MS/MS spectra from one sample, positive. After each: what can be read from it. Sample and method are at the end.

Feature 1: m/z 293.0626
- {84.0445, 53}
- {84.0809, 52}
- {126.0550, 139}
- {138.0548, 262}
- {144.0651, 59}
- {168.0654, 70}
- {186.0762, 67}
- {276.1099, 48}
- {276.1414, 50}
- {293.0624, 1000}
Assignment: By mass alone: 144.0651 C6H10NO3+, 138.0548 C7H8NO2+, 126.0550 C6H8NO2+, 84.0809 C5H10N+, 84.0445 C4H6NO+. Often a marker: 84.0809 (lysine or pipecolate immonium), 84.0445 (glutamate or glutamine fragment); isomers are possible. tR 0.3 min.

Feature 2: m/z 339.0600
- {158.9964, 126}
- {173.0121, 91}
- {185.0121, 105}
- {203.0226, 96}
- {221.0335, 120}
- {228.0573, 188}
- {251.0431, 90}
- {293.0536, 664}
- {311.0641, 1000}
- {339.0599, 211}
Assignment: Likely metal adduct ion. (p = 0.72). tR 0.3 min.

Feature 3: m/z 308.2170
- {72.0810, 345} C4H10N+
- {84.0809, 723} C5H10N+
- {112.1120, 522} C7H14N+
- {129.1386, 560} C7H17N2+
- {156.0361, 346}
- {192.0467, 223}
- {216.1231, 387} C10H18NO4+ (loss of C3H12N2O)
- {228.0575, 239}
- {234.1336, 243} C10H20NO5+ (loss of C3H10N2)
- {308.2172, 1000} C13H30N3O5+ (precursor)
Assignment: C13H30N3O5+; most likely C13H29N3O5 as [M+H]+. No structure assigned. This scan alone may not settle the call. (p = 0.86). tR 0.3 min.

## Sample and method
Sample origin: Rattus norvegicus
Mass spectrometer: maXis
This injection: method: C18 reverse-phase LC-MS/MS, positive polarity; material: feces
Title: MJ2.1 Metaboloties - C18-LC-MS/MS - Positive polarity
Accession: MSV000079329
